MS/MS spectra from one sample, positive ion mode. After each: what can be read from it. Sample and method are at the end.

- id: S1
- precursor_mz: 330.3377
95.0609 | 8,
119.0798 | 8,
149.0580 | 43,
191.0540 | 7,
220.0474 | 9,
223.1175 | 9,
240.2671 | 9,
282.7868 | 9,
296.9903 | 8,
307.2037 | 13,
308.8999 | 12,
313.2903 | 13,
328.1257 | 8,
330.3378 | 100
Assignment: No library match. Formula: undetermined. Small ions: 119.0798 C4H11N2O2+, 95.0609 C5H7N2+. tR 278 s.

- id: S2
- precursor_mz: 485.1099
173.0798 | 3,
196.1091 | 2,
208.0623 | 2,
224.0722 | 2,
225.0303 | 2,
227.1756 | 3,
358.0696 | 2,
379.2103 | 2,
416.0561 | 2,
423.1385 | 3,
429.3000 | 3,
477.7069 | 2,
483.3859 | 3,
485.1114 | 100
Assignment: Ion formula C23H21F3N2NaO3S+; adduct and structure open. Another ion of the same compound would help confirm this. Estimated probability 0.90. tR 305 s.
Fragment ions: 173.0798 = C9H14FS+; 485.1114 = C23H21F3N2NaO3S+ (precursor)

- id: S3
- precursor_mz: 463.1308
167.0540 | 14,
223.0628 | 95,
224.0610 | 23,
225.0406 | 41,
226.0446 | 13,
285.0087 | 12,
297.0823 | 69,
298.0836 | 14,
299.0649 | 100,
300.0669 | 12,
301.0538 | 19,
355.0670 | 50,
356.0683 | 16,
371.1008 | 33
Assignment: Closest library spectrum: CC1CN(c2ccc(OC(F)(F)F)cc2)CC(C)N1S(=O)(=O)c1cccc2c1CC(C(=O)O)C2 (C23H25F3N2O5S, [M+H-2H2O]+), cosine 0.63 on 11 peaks; too weak to name it. Formula: undetermined. tR 306 s.

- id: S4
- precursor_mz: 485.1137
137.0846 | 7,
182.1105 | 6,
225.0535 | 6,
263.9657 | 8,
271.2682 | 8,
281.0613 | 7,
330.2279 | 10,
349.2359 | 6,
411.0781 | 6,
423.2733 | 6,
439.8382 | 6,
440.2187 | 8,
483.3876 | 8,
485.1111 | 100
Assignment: Ion formula C23H21F3N2NaO3S+; adduct and structure open. Another ion of the same compound would help confirm this. tR 307 s.

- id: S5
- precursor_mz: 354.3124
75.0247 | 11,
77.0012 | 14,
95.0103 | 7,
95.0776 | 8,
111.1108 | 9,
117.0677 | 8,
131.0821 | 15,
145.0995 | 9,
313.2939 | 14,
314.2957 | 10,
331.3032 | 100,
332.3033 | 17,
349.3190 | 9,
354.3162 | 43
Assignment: Ion formula C23H41NNa+; adduct and structure open. Another ion of the same compound would help confirm this. Some main peaks are unassigned, so the spectrum may be mixed. tR 307 s.

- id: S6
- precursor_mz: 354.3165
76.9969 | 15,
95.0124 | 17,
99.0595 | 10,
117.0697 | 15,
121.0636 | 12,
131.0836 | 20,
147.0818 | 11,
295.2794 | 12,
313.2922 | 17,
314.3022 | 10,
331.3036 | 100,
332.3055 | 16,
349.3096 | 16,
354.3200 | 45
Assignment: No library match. Formula: undetermined. Small ions: 117.0697 C9H9+. tR 312 s.

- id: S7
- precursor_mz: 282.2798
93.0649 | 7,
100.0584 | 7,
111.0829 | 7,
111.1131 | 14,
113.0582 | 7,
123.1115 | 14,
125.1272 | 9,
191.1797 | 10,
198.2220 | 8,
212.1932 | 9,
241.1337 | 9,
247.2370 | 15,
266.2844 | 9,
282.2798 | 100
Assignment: Ion formula C18H36NO+; adduct and structure open. This scan alone may not settle the call. tR 313 s.

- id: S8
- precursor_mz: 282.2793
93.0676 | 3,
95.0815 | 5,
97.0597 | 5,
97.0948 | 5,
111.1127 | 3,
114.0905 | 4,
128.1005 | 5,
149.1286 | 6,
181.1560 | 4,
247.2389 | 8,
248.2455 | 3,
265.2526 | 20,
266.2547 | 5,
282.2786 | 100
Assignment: Ion C18H36NO+, likely [M+H]+ of C18H35NO; structure open. tR 313 s.

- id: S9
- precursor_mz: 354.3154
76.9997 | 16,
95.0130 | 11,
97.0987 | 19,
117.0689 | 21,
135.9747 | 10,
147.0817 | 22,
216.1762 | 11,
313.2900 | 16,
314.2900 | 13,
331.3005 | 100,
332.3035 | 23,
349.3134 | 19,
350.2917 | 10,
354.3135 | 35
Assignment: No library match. Formula: undetermined. Small ions: 95.0130 C5H3O2+. tR 317 s.

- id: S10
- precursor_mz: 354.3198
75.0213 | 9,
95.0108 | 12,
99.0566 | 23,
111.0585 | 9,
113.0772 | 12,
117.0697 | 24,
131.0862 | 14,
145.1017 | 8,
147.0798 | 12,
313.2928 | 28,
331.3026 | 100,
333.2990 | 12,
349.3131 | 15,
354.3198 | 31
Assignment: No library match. Formula: undetermined. Small ions: 117.0697 C9H9+, 99.0566 C4H7N2O+. tR 323 s.

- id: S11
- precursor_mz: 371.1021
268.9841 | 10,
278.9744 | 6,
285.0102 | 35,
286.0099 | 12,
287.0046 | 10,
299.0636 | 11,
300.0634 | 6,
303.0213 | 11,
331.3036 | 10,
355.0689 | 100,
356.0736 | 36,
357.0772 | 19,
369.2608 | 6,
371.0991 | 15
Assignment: Likely siloxane background ion. Estimated probability 0.95. tR 326 s.

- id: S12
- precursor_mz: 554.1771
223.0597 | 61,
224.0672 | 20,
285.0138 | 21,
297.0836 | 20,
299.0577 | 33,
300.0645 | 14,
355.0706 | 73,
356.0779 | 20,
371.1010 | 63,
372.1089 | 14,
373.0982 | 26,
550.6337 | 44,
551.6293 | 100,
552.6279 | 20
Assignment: Likely siloxane background ion. Estimated probability 0.95. tR 327 s.

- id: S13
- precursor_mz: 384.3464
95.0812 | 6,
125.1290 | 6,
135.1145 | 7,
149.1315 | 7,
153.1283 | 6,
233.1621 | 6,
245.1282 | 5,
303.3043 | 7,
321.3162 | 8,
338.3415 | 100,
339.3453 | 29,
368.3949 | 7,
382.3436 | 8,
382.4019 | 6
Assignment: Ion formula probably C23H46NO3+. Estimated probability 0.86. tR 328 s.
Fragment ions: 135.1145 = C10H15+; 149.1315 = C11H17+; 153.1283 = C10H17O+; 303.3043 = C22H39+ (CH7NO3 lost); 321.3162 = C22H41O+ (CH5NO2 lost); 338.3415 = C22H44NO+ (CH2O2 lost)

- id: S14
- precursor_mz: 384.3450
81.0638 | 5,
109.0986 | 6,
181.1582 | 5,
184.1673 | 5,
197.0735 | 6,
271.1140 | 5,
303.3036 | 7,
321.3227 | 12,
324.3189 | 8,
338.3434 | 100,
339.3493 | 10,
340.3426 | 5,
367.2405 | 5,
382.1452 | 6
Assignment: Ion formula probably C23H46NO3+. Estimated probability 0.56. tR 330 s.
Fragment ions: 181.1582 = C12H21O+; 184.1673 = C11H22NO+; 303.3036 = C22H39+ (CH7NO3 lost); 338.3434 = C22H44NO+ (CH2O2 lost)

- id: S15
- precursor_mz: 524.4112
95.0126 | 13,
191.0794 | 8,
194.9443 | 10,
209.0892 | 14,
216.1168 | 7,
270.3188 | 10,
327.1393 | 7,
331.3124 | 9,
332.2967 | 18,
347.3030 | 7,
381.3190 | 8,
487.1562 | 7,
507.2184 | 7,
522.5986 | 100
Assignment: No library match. Formula: undetermined. Small ions: 95.0126 C5H3O2+. tR 330 s.

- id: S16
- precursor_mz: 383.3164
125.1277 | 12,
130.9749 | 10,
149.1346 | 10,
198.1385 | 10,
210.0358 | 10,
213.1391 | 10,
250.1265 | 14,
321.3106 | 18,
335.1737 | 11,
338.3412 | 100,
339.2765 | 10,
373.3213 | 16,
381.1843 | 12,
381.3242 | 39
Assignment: Ion formula C21H44NaO4+; adduct and structure open. Another ion of the same compound would help confirm this. Some main peaks are unassigned, so the spectrum may be mixed. tR 331 s.

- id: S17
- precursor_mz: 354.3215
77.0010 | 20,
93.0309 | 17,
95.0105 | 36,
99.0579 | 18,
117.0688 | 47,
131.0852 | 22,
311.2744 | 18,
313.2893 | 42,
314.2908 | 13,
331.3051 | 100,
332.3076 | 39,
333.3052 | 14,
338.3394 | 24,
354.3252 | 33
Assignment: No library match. Formula: undetermined. Small ions: 131.0852 C10H11+. tR 334 s.

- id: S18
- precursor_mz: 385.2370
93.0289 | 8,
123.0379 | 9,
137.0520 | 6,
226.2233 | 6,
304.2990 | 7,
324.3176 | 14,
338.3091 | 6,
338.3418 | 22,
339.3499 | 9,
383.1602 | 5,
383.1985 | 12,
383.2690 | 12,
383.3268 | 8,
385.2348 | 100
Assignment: Ion formula C22H34NaO4+; adduct and structure open. Another ion of the same compound would help confirm this. tR 335 s.

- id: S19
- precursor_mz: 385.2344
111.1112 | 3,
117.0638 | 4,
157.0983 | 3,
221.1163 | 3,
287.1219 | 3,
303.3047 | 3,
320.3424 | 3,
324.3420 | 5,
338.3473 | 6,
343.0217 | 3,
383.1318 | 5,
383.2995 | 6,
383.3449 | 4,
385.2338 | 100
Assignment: Ion formula probably C22H34NaO4+. Another ion of the same compound would help confirm this. tR 336 s.

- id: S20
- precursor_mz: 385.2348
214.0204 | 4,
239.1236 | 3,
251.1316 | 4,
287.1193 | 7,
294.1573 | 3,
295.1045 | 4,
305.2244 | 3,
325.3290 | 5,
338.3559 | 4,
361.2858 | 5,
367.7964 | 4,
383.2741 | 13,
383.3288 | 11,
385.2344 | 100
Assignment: Ion formula probably C22H34NaO4+. Another ion of the same compound would help confirm this. tR 338 s.

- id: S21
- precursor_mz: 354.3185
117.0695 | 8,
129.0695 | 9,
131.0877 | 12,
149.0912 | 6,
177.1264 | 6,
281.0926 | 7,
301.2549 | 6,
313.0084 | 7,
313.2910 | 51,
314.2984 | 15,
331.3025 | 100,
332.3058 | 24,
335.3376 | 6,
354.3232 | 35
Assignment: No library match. Formula: undetermined. Small ions: 129.0695 C10H9+, 117.0695 C9H9+. tR 338 s.

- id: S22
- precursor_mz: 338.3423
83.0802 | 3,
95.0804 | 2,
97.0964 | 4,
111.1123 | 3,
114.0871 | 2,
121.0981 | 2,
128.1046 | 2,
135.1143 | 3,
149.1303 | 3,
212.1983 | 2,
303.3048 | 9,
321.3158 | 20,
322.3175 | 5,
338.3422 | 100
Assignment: Ion C22H44NO+, likely [M+H]+ of C22H43NO; structure open. This scan alone may not settle the call. Estimated probability 0.93. tR 356 s.
Fragment ions: 149.1303 = C11H17+ (C11H27NO lost); 212.1983 = C13H26NO+ (C9H18 lost); 303.3048 = C22H39+ (H2O + NH3 lost); 321.3158 = C22H41O+ (NH3 lost); 338.3422 = C22H44NO+ (precursor)

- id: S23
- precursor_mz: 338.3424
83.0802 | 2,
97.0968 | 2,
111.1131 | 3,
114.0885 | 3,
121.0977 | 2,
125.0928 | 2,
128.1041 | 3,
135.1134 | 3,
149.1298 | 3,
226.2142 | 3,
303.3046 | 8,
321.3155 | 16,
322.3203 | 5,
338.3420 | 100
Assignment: Ion formula C22H44NO+; adduct and structure open. This scan alone may not settle the call. tR 357 s.

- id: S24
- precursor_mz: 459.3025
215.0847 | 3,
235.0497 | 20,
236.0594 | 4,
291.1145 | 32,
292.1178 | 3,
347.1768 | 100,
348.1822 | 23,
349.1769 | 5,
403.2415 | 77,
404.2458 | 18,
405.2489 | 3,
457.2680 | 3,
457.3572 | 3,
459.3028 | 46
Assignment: [M+H]+ of C28H43O3P; best candidate, uncertain: bis(2,4-ditert-butylphenyl) hydrogen phosphite, CC(C)(C)c1ccc(OP(O)Oc2ccc(C(C)(C)C)cc2C(C)(C)C)c(C(C)(C)C)c1. Likely class: Benzene and substituted derivatives. Estimated probability 0.53. tR 358 s.
Structure candidates for C28H43O3P [M+H]+, most likely first: bis(2,4-ditert-butylphenyl) hydrogen phosphite, CC(C)(C)c1ccc(OP(O)Oc2ccc(C(C)(C)C)cc2C(C)(C)C)c(C(C)(C)C)c1, p=0.53; bis(2,6-ditert-butylphenyl) hydrogen phosphite, CC(C)(C)c1cccc(C(C)(C)C)c1OP(O)Oc1c(C(C)(C)C)cccc1C(C)(C)C, p=0.03; not listed, p=0.44
Fragment ions: 235.0497 = C12H12O3P+; 291.1145 = C16H20O3P+ (C12H24 lost); 347.1768 = C20H28O3P+ (C8H16 lost); 403.2415 = C24H36O3P+ (C4H8 lost); 459.3028 = C28H44O3P+ (precursor)

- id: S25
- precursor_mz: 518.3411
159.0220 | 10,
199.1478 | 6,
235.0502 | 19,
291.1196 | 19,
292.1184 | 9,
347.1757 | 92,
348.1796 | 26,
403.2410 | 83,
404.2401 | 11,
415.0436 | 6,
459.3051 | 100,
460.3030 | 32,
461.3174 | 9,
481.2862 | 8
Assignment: Ion formula probably C30H49NO4P+. Estimated probability 0.74. tR 359 s.
Fragment ions: 199.1478 = C15H19+; 235.0502 = C12H12O3P+; 347.1757 = C20H28O3P+ (C10H21NO lost); 459.3051 = C28H44O3P+ (C2H5NO lost); 461.3174 = C28H46O3P+ (C2H3NO lost)

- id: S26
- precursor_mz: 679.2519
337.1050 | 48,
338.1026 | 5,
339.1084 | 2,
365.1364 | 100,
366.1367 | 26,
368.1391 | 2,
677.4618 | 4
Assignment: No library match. Formula: undetermined. tR 361 s.

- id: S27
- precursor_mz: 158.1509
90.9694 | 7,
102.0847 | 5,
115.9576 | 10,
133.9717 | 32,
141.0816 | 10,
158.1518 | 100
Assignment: Likely inorganic or metal-containing ion. This scan alone may not settle the call. Estimated probability 0.77. tR 362 s.

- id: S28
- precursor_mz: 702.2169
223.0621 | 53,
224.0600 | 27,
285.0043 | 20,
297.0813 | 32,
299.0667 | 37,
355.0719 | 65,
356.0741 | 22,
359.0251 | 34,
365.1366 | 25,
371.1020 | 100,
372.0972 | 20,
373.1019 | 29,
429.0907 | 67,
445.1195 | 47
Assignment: Likely siloxane background ion. This scan alone may not settle the call. Estimated probability 0.93. tR 364 s.

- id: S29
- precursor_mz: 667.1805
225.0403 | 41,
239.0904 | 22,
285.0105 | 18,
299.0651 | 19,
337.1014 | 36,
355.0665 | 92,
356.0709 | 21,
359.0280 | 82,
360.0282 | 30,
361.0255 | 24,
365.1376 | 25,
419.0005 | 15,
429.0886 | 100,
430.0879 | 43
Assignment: Likely siloxane background ion. This scan alone may not settle the call. Estimated probability 0.93. tR 364 s.

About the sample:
Organism or sample type: Homo sapiens
Instrument: maXis
Run type: standard
Project: DrugMetabolism
